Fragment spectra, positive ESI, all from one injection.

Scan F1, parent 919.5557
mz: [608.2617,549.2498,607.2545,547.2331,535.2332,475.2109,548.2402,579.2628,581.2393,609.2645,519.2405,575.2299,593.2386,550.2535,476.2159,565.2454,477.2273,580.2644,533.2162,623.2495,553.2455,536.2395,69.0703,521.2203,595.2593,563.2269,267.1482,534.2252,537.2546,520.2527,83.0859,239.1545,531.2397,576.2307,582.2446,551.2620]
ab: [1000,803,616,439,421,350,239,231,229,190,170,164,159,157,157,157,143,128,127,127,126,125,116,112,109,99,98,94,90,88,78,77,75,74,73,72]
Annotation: Low-mass fragments fit 83.0859 C6H11+, 69.0703 C5H9+. No confident formula. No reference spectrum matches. Elutes at 622 s.

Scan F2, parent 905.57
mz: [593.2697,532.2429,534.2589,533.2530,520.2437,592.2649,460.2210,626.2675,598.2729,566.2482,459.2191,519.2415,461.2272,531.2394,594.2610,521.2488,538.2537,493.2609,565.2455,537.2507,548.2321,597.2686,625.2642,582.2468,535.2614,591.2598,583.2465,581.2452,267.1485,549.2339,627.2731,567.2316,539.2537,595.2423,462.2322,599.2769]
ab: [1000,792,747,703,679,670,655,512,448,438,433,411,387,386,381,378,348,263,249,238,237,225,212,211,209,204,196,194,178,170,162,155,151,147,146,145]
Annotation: Likely formula C55H74N4O7 ([M+H]+, ion C55H75N4O7+). What was isolated is the M+2 isotope of that ion. Elutes at 624 s.

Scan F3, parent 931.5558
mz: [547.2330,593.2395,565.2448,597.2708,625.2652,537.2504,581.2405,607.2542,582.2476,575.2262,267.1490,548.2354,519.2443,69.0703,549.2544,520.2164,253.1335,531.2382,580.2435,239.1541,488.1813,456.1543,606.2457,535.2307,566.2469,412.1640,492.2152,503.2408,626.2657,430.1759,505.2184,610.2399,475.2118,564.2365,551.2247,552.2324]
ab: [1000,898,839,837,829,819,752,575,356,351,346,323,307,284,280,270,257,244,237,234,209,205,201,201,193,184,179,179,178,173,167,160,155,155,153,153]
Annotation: Low-mass fragments fit 69.0703 C5H9+. No confident formula. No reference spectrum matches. Elutes at 625 s.

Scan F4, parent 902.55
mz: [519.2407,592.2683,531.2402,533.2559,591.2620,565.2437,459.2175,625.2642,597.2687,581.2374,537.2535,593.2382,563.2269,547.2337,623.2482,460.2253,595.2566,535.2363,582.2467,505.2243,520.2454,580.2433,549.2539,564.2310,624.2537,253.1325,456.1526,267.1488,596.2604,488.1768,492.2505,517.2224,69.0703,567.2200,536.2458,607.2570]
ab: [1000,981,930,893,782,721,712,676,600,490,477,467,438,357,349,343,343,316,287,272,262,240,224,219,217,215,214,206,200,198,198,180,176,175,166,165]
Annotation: [M+H]+ of C55H72N4O7; a weak lead is C=Cc1c(C)c2cc3nc(c4c5[nH]c(cc6nc(cc1[nH]2)C(C=O)=C6CC)c(C)c5C(=O)C4(O)C(=O)OC)C(CCC(=O)OCC=C(C)CCCC(C)CCCC(C)CCCC(C)C)C3C or something close to it. What was isolated is the M+1 isotope of that ion. Elutes at 626 s.

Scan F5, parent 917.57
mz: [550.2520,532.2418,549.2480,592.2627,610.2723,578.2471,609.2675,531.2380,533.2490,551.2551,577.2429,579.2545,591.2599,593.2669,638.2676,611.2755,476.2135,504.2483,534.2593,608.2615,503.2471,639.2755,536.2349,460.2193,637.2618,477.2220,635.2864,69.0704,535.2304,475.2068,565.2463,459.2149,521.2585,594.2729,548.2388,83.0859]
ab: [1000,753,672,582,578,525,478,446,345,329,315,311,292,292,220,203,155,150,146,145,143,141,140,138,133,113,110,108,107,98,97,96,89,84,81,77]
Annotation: Low-mass fragments fit 83.0859 C6H11+, 69.0704 C5H9+. No confident formula. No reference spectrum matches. Elutes at 626 s.

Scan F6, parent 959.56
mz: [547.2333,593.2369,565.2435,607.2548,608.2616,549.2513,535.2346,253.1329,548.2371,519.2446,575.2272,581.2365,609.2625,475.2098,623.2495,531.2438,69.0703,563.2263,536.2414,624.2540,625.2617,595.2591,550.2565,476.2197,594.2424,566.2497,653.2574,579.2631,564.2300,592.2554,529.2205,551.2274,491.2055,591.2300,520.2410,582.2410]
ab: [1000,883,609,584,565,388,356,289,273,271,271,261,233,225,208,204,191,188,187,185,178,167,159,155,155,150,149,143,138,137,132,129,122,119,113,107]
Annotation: Low-mass fragments fit 69.0703 C5H9+. No confident formula. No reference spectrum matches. Elutes at 627 s.

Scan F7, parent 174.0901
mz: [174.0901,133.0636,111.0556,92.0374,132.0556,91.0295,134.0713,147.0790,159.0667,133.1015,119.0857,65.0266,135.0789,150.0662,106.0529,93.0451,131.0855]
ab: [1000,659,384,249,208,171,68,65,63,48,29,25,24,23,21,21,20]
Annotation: Low-mass fragments fit 159.0667 C8H7N4+, 134.0713 C7H8N3+, 132.0556 C7H6N3+. No confident formula. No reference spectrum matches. Elutes at 634 s.

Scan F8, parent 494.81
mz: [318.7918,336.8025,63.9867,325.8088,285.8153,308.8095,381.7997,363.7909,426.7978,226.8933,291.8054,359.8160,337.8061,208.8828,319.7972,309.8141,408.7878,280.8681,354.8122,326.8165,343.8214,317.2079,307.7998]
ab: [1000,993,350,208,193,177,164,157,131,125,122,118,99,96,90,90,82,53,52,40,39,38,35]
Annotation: Likely inorganic or metal-containing ion. Elutes at 638 s.

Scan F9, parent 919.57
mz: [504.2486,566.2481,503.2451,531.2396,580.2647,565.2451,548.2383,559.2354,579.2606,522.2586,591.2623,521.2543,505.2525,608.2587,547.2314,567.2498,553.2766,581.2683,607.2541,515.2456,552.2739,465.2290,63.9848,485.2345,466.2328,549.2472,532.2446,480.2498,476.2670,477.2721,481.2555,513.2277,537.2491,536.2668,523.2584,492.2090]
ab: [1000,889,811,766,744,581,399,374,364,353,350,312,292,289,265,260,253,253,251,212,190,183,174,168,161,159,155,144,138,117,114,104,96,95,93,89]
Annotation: No confident formula. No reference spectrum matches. Elutes at 640 s.

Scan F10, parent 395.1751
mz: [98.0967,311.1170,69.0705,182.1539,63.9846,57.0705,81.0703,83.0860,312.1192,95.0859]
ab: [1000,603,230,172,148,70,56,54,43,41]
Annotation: Low-mass fragments fit 98.0967 C6H12N+, 83.0860 C6H11+, 81.0703 C6H9+, 69.0705 C5H9+, 57.0705 C4H9+. No confident formula. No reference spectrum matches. Elutes at 643 s.

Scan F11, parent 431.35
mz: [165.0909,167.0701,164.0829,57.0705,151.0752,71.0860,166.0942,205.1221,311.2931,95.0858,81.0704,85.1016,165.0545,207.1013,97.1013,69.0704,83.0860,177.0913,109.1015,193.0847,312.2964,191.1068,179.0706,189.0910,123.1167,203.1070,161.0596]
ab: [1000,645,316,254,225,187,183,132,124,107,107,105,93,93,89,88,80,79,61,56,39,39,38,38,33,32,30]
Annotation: Low-mass fragments fit 97.1013 C7H13+, 95.0858 C7H11+, 85.1016 C6H13+, 81.0704 C6H9+, 71.0860 C5H11+. No confident formula. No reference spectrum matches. Elutes at 643 s.

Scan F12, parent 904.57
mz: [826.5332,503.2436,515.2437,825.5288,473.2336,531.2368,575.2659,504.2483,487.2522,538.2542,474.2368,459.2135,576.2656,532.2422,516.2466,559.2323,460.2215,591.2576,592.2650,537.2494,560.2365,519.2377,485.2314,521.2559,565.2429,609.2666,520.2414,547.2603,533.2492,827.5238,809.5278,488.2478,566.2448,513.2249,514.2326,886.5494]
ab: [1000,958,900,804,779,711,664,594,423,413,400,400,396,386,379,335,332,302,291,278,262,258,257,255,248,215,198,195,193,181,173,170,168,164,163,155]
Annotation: Likely formula C55H74N4O7 ([M+H]+, ion C55H75N4O7+). Class: Tetrapyrroles and derivatives. What was isolated is the M+1 isotope of that ion. Elutes at 646 s.

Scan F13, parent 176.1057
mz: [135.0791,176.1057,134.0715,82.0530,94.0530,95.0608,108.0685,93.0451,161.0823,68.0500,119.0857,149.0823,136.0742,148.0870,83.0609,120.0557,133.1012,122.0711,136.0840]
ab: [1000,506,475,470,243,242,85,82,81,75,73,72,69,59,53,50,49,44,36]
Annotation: Low-mass fragments fit 161.0823 C8H9N4+, 149.0823 C7H9N4+, 134.0715 C7H8N3+, 119.0857 C9H11+, 68.0500 C4H6N+. No confident formula. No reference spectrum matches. Elutes at 647 s.

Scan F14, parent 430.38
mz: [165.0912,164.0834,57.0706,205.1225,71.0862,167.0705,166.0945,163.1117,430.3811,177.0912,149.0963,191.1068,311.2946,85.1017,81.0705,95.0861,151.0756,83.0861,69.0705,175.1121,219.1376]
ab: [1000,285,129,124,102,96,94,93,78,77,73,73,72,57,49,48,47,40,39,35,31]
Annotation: Low-mass fragments fit 163.1117 C11H15O+, 149.0963 C10H13O+, 85.1017 C6H13+. No confident formula. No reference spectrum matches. Elutes at 647 s.

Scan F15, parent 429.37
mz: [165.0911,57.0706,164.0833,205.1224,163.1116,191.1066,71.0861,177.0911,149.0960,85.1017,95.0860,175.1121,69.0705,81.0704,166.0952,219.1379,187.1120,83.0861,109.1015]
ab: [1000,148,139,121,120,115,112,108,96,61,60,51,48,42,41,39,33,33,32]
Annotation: Low-mass fragments fit 163.1116 C11H15O+, 149.0960 C10H13O+, 95.0860 C7H11+, 85.1017 C6H13+, 71.0861 C5H11+. No confident formula. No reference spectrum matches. Elutes at 650 s.

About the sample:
Source: Euphorbiaceae
Acquired on: Q-Exactive Plus
Preparation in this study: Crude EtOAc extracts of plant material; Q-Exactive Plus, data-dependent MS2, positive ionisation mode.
Sample: material: plant crude extract; method: Q-Exactive Plus, ddMS2, positive mode; setting: New Caledonia; extract: ethyl acetate
Dataset: New Caledonian Euphorbiaceae part1
MassIVE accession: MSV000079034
